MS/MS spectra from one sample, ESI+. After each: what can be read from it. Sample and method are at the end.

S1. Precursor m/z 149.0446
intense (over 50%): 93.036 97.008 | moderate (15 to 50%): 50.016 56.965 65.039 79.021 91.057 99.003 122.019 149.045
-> Ion formula probably C6H5N4O+. This ion alone may not settle the call. Some main peaks are unassigned, so the spectrum may be mixed. Retention 2.2 min.

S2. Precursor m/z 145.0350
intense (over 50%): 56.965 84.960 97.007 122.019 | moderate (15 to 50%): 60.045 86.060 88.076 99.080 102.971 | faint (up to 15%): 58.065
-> No annotation. Retention 2.2 min.

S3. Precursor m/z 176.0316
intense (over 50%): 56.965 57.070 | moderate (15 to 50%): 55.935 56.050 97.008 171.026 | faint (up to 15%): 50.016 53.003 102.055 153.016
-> Ion formula probably C7H7NNaO3+. This ion alone may not settle the call. Some main peaks are unassigned, so the spectrum may be mixed. Retention 2.2 min.

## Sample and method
Organism: Homo sapiens
Mass spectrometer: Q Exactive
Run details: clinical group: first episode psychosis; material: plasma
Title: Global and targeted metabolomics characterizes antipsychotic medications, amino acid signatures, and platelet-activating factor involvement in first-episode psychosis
